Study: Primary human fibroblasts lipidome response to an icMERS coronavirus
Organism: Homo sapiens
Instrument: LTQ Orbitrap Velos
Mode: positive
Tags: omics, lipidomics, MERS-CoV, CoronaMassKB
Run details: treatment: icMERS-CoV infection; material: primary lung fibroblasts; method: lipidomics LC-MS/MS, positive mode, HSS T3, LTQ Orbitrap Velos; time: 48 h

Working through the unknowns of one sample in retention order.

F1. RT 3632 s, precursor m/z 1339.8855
strong (>30%): 971.6054 1118.8772 [C66H120NO12+] 1321.8766 [C68H125N2O22+]
medium (5-30%): 361.3517 632.8262 650.7525 768.5363 772.7864 774.6943 794.7856 801.7328 835.9250 956.8625 974.6655 [C48H96NO18+] 1055.8545 1136.8365 [C61H118NO17+] 1202.5461 1322.5178
Call: Best ion formula, uncertain: C68H127N2O23+. Confidence 0.58.
Candidates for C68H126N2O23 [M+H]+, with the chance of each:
0.33 Gb4Cer d18:1/24:0, CCCCCCCCCCCCCC=CC(O)C(COC1OC(CO)C(OC2OC(CO)C(OC3OC(CO)C(O)C(OC4OC(CO)C(O)C(O)C4NC(C)=O)C3O)C(O)C2O)C(O)C1O)NC(=O)CCCCCCCCCCCCCCCCCCCCCCC
0.04 iGb4Cer d18:1/24:0, CCCCCCCCCCCCCC=CC(O)C(COC1OC(CO)C(OC2OC(CO)C(O)C(OC3OC(CO)C(O)C(OC4OC(CO)C(O)C(O)C4NC(C)=O)C3O)C2O)C(O)C1O)NC(=O)CCCCCCCCCCCCCCCCCCCCCCC
0.04 GA1 d18:1/24:0, CCCCCCCCCCCCCC=CC(O)C(COC1OC(CO)C(OC2OC(CO)C(OC3OC(CO)C(O)C(OC4OC(CO)C(O)C(O)C4O)C3NC(C)=O)C(O)C2O)C(O)C1O)NC(=O)CCCCCCCCCCCCCCCCCCCCCCC
0.59 none of these

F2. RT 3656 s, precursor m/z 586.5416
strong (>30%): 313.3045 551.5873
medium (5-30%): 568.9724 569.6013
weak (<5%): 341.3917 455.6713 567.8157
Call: The ion is C35H72NO5+. Some main peaks are unassigned, so the spectrum may be mixed.

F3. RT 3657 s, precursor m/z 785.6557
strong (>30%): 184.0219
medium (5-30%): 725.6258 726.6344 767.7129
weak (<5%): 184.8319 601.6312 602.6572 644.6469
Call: Best ion formula, uncertain: C45H90N2O6P+. A better scan would help confirm this. Some main peaks are unassigned, so the spectrum may be mixed.

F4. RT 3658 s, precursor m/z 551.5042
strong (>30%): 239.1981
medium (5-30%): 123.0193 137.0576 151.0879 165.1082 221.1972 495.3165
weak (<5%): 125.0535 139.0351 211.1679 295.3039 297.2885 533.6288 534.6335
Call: Best ion formula, uncertain: C35H67O4+. A better scan would help confirm this. Some main peaks are unassigned, so the spectrum may be mixed.

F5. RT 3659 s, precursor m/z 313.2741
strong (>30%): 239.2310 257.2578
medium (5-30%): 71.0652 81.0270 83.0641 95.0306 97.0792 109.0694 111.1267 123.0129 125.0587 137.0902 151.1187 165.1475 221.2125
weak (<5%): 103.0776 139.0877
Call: The ion is C19H37O3+. A better scan would help confirm this. Some main peaks are unassigned, so the spectrum may be mixed.

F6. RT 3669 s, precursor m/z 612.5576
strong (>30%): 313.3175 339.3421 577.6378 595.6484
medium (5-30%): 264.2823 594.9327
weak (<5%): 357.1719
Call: The ion is C37H74NO5+. A better scan would help confirm this. Some main peaks are unassigned, so the spectrum may be mixed.

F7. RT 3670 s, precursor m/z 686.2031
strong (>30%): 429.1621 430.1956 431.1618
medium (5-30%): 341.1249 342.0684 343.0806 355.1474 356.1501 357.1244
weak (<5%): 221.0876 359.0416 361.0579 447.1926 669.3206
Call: Likely siloxane background ion. A better scan would help confirm this. Confidence 0.93.

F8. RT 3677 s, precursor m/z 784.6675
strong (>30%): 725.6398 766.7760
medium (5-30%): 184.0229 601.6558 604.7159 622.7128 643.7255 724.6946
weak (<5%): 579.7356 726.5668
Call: The ion is C46H90NO8+. A better scan would help confirm this. Some main peaks are unassigned, so the spectrum may be mixed.

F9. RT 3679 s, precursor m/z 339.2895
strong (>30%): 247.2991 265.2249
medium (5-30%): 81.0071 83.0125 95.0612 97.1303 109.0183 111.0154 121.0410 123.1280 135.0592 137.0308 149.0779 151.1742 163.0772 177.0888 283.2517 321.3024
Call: The ion is C21H39O3+. A better scan would help confirm this. Some main peaks are unassigned, so the spectrum may be mixed.

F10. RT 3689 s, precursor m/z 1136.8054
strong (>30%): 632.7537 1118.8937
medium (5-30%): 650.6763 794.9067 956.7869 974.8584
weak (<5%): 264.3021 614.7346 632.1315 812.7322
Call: Best ion formula, uncertain: C60H114NO18+. Another ion of the same compound would help confirm this. Some main peaks are unassigned, so the spectrum may be mixed.

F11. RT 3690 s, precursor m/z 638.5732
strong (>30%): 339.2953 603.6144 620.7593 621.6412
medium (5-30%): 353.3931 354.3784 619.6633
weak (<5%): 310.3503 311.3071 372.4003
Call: The ion is C39H76NO5+. A better scan would help confirm this. Some main peaks are unassigned, so the spectrum may be mixed.

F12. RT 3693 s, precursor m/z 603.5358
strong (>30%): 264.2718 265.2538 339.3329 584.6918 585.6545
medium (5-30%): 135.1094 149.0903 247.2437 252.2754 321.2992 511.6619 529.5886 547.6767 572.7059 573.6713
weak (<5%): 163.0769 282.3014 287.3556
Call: Best ion formula, uncertain: C39H71O4+. Some main peaks are unassigned, so the spectrum may be mixed.

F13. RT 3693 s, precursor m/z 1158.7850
strong (>30%): 1158.7877 [C60H113NNaO18+ precursor]
medium (5-30%): 996.7346 [C54H103NNaO13+] 997.7383
weak (<5%): 509.1496 527.1592 998.7451 [C54H105NNaO13+]
Call: Tentatively CCCCCCCCCCCCCC=CC(O)C(COC1OC(CO)C(O)C(OC2OC(CO)C(O)C(O)C2O)C1OC1OC(CO)C(O)C(O)C1O)NC(=O)CCCCCCCCCCCCCCCCCCCCCCC or a related isomer (C60H113NO18, [M+Na]+). Likely class: Sphingolipids. Confidence 0.52.
Candidates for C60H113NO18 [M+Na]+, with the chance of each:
0.33 CCCCCCCCCCCCCC=CC(O)C(COC1OC(CO)C(O)C(OC2OC(CO)C(O)C(O)C2O)C1OC1OC(CO)C(O)C(O)C1O)NC(=O)CCCCCCCCCCCCCCCCCCCCCCC
0.09 CCCCCCCCCCCCCC=CC(O)C(COC1OC(COC2OC(CO)C(OC3OC(CO)C(O)C(O)C3O)C(O)C2O)C(O)C(O)C1O)NC(=O)CCCCCCCCCCCCCCCCCCCCCCC
0.07 CCCCCCCCCCCCCC=CC(O)C(COC1OC(CO)C(OC2OC(CO)C(OC3OC(CO)C(O)C(O)C3O)C(O)C2O)C(O)C1O)NC(=O)CCCCCCCCCCCCCCCCCCCCCCC
0.05 iGb3Cer d18:1/24:0, CCCCCCCCCCCCCC=CC(O)C(COC1OC(CO)C(OC2OC(CO)C(O)C(OC3OC(CO)C(O)C(O)C3O)C2O)C(O)C1O)NC(=O)CCCCCCCCCCCCCCCCCCCCCCC
0.46 none of these

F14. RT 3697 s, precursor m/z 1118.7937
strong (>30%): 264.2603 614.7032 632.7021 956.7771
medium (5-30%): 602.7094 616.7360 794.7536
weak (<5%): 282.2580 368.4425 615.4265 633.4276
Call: The ion is C60H112NO17+. A better scan would help confirm this.

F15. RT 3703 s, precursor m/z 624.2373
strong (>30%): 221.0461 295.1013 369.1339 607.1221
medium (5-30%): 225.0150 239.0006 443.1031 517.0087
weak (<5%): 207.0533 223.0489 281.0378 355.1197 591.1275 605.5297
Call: Likely siloxane background ion. A better scan would help confirm this. Confidence 0.93.

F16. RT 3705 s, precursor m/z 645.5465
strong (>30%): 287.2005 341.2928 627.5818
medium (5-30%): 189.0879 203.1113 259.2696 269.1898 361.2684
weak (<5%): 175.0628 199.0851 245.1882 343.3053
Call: Ion C41H73O5+, likely [M+H]+ of C41H72O5; structure open. Some main peaks are unassigned, so the spectrum may be mixed.

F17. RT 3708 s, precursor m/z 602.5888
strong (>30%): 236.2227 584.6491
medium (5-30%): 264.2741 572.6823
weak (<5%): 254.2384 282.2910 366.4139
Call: Best ion formula, uncertain: C40H76NO2+. A better scan would help confirm this. Some main peaks are unassigned, so the spectrum may be mixed.

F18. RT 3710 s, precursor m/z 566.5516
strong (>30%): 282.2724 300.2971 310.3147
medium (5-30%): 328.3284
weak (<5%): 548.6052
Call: The ion is C36H72NO3+. A better scan would help confirm this. Some main peaks are unassigned, so the spectrum may be mixed.

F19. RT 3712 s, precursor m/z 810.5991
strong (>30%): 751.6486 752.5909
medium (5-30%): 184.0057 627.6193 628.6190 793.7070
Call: Best ion formula, uncertain: C46H85NO8P+. A better scan would help confirm this.

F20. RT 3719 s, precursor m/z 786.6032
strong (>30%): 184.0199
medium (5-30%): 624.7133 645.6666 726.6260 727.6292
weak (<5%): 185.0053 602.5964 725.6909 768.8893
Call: Best ion formula, uncertain: C44H85NO8P+. A better scan would help confirm this.

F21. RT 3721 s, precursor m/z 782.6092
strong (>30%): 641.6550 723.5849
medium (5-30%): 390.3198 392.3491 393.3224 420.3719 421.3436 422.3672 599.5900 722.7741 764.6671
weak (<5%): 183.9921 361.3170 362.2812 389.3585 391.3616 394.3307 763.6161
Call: Best ion formula, uncertain: C45H85NO7P+. A better scan would help confirm this. Some main peaks are unassigned, so the spectrum may be mixed.

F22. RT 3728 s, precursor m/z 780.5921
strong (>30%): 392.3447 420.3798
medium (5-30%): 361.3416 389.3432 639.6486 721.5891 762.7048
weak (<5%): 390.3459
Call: Best ion formula, uncertain: C45H83NO7P+. A better scan would help confirm this.

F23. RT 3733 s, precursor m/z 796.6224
strong (>30%): 184.0017 [C3H7NO6P+]
medium (5-30%): 655.6702 736.6499 737.6382
weak (<5%): 613.6308
Call: Best ion formula, uncertain: C46H87NO7P+. A better scan would help confirm this. Confidence 0.72.

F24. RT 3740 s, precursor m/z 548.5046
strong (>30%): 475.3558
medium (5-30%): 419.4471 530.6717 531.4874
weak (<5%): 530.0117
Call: Best ion formula, uncertain: C35H66NO3+. A better scan would help confirm this. Some main peaks are unassigned, so the spectrum may be mixed.

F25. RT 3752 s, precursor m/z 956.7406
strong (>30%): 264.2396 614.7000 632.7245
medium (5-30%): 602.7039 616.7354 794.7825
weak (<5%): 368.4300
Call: The ion is C54H102NO12+. A better scan would help confirm this.
